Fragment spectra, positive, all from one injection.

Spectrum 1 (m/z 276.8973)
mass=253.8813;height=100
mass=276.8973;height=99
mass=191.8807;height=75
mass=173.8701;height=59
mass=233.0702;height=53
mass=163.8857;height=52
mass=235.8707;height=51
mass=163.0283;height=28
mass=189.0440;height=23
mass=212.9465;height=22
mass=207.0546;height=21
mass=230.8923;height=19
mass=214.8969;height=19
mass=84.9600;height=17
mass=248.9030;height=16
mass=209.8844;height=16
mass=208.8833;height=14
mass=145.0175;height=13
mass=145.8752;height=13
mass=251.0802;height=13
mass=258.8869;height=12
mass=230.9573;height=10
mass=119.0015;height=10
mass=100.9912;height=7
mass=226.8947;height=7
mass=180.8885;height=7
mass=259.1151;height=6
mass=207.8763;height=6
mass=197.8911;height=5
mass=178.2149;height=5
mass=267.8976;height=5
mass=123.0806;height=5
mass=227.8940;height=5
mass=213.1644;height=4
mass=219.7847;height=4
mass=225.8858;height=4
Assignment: Likely inorganic or metal-containing ion. Collision energy 25.

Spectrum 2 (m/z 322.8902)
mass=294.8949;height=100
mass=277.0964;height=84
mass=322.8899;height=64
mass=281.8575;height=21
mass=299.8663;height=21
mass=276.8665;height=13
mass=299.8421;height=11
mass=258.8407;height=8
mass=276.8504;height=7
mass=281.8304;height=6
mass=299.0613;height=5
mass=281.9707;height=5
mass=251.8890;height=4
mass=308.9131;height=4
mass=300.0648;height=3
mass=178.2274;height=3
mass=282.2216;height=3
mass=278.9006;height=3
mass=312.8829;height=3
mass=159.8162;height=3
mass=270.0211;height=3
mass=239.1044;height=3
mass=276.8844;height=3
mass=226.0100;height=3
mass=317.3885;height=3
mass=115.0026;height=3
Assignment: Likely inorganic or metal-containing ion. Collision energy 10.

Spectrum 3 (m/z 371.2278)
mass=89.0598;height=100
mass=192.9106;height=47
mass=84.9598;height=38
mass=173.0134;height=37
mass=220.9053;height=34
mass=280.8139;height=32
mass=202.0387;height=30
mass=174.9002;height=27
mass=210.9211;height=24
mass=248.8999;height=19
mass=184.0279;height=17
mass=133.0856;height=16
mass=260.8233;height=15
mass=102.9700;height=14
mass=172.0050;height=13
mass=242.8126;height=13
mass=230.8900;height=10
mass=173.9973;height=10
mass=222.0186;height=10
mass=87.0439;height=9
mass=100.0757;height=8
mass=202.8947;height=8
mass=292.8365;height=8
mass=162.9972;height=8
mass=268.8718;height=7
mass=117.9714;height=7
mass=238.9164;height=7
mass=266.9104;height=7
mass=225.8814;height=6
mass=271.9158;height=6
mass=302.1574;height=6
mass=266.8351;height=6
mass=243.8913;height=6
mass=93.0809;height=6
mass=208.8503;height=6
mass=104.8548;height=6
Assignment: [M+H]+ of C16H34O9; probably Octaethylene glycol, OCCOCCOCCOCCOCCOCCOCCOCCO or a near isomer. Much of the strong signal is not assigned to this ion. Collision energy 50.

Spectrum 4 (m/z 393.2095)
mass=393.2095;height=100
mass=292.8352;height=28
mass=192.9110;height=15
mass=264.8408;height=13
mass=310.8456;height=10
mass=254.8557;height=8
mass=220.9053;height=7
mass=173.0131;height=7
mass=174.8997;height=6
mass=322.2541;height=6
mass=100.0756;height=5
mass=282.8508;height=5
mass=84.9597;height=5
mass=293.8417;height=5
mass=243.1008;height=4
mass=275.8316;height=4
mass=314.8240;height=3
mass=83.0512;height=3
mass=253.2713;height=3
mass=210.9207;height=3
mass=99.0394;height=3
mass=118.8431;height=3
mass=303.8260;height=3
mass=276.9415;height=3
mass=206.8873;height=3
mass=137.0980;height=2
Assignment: Best ion formula, uncertain: C16H34NaO9+. Another ion of the same compound would help confirm this. Collision energy 40.

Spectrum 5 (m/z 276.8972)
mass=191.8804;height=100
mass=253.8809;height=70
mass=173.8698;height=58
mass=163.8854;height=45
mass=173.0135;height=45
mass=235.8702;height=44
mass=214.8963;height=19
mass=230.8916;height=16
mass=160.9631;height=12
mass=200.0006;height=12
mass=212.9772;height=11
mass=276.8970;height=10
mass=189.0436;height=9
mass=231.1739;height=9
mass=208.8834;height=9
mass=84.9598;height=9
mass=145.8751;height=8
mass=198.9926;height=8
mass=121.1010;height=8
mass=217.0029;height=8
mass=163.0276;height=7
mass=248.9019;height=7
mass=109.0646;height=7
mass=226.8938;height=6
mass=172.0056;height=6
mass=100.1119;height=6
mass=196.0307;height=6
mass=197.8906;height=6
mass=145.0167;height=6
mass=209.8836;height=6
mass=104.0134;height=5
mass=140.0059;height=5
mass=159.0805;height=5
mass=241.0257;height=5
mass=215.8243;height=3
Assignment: Likely inorganic or metal-containing ion. Collision energy 30.

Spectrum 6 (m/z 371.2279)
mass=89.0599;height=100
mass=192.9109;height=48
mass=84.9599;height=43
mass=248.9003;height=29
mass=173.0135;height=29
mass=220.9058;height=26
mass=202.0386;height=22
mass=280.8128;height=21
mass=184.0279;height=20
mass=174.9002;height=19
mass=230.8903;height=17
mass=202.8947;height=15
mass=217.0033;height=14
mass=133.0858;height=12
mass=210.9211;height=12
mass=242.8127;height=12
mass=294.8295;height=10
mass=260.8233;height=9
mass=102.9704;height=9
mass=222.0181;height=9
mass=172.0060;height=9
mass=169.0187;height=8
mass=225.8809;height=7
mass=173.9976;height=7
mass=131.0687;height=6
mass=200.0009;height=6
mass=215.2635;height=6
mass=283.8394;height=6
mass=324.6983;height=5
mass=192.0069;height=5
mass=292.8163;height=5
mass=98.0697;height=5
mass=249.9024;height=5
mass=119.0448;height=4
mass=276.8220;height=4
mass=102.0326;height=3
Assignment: [M+H]+ of C16H34O9; probably Octaethylene glycol, OCCOCCOCCOCCOCCOCCOCCOCCO or a near isomer. Much of the strong signal is not assigned to this ion. Collision energy 40.

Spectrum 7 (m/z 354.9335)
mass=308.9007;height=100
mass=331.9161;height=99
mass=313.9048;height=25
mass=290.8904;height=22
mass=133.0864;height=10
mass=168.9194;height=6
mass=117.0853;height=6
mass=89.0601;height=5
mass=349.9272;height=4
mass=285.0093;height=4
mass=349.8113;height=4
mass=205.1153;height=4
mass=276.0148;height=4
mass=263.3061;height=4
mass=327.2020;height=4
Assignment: Likely inorganic or metal-containing ion. Collision energy 20.

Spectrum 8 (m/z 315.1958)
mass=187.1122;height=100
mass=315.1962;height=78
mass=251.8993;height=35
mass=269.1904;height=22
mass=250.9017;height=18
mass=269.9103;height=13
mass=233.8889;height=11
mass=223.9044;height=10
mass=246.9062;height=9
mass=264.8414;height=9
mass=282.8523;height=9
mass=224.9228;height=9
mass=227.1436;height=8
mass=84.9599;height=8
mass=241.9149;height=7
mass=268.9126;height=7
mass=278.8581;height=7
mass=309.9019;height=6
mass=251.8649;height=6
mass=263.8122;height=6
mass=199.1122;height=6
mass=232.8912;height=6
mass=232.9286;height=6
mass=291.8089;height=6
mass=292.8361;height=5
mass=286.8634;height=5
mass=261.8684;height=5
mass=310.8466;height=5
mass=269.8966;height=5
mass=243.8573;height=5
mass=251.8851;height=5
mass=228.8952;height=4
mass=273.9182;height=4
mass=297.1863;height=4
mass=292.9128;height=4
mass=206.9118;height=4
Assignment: [M+H]+ of C20H26O3; a weak lead is CC(C)c1ccc2c(c1)C(=O)CC1C(C)(C(=O)O)CCCC21C or something close to it. Class: Prenol lipids. Collision energy 30.
Peak assignments: 315.1962 C20H27O3+ precursor; 269.1904 C19H25O+ (loss of CH2O2); 227.1436 C16H19O+ (loss of C4H8O2); 199.1122 C14H15O+; 187.1122 C13H15O+
Candidates for C20H26O3 [M+H]+, with the chance of each: CC(C)c1ccc2c(c1)C(=O)CC1C(C)(C(=O)O)CCCC21C (13%); CC(C)c1ccc2c(c1)C(=O)CC1C(C)(OC=O)CCCC21C (4%); C=CCOc1ccc2c(c1)C1(C)CCCC(C)(C(=O)O)C1CC2 (3%); other (80%)

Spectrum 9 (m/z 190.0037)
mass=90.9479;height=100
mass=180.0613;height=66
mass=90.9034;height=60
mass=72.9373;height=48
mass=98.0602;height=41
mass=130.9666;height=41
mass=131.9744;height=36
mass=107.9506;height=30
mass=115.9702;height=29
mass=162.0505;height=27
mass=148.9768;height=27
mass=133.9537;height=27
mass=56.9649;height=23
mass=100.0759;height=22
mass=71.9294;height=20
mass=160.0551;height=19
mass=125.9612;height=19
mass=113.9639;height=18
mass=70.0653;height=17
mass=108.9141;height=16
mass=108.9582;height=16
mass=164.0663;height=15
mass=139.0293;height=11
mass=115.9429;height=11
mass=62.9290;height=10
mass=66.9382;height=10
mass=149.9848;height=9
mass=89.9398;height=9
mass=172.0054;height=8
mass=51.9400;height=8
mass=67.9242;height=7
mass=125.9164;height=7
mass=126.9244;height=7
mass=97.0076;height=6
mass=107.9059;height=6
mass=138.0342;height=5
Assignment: Likely inorganic or metal-containing ion. Collision energy 50.

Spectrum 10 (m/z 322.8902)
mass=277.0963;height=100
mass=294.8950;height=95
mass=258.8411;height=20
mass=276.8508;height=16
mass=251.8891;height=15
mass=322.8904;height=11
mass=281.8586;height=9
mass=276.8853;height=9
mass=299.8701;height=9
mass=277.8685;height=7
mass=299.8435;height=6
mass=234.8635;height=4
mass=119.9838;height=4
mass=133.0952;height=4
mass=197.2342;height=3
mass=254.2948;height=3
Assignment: Likely inorganic or metal-containing ion. Collision energy 15.

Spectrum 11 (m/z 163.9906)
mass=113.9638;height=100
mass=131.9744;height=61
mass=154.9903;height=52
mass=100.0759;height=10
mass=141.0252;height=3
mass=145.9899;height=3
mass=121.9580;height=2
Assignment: Likely inorganic or metal-containing ion. Collision energy 10.

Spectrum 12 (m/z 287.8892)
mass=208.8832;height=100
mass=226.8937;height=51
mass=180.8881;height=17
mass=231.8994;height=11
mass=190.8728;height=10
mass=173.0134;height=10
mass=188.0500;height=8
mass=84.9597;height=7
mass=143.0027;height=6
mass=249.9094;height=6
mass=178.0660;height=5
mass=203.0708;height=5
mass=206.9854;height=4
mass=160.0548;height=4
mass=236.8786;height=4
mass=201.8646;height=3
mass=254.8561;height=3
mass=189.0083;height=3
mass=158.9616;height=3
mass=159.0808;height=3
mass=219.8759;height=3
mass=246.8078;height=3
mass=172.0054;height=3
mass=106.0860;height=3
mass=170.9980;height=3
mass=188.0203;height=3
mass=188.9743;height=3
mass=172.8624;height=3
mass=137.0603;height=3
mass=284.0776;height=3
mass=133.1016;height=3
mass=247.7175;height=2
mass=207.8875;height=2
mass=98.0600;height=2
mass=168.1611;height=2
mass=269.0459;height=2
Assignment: Likely inorganic or metal-containing ion. Collision energy 40.

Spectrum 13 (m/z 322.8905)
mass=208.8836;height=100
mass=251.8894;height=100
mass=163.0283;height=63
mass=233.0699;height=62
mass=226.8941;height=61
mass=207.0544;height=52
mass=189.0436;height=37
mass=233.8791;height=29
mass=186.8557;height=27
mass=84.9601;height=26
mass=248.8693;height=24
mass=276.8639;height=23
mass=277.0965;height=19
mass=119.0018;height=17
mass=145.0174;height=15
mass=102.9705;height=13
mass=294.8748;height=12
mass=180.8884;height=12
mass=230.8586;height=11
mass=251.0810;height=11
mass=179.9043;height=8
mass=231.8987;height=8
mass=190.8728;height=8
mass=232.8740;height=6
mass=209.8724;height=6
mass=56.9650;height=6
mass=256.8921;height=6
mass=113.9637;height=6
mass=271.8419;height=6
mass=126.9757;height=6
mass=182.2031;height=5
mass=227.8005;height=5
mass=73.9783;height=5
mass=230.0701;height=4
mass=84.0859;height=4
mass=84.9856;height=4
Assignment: Likely inorganic or metal-containing ion. Collision energy 40.

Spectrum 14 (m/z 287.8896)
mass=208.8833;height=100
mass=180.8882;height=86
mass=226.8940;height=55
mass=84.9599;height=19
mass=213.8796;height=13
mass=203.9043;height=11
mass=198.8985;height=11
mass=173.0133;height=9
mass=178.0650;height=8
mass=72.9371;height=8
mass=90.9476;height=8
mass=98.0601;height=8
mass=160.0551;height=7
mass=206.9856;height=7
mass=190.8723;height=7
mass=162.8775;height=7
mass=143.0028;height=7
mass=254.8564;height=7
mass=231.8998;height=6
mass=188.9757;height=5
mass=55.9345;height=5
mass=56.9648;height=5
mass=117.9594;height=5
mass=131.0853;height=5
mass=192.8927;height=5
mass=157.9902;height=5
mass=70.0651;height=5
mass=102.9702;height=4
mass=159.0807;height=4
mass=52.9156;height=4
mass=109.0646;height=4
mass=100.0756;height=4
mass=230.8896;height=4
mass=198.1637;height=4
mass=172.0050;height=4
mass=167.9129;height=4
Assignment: Likely inorganic or metal-containing ion. Collision energy 50.

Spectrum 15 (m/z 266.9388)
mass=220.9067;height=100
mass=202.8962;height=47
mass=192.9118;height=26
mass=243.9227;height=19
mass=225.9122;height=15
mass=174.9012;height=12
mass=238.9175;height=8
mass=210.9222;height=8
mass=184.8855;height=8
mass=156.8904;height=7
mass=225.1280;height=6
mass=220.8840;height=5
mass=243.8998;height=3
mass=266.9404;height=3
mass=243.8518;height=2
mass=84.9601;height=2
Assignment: Likely inorganic or metal-containing ion. Collision energy 25.

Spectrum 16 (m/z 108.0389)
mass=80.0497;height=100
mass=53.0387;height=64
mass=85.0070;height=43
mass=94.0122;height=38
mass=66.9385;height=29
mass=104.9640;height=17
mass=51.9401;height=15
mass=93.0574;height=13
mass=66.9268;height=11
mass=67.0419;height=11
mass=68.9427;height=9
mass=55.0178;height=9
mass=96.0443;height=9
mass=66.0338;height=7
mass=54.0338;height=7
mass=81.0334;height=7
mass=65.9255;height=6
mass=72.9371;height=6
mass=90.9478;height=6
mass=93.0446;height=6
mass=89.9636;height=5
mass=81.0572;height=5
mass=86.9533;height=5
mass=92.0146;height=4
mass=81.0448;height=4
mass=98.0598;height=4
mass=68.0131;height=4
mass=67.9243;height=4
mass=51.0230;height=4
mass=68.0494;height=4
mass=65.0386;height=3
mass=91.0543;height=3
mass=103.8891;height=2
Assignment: Unassigned. Collision energy 40.

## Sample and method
Organism listed for the study: Homo sapiens
Project: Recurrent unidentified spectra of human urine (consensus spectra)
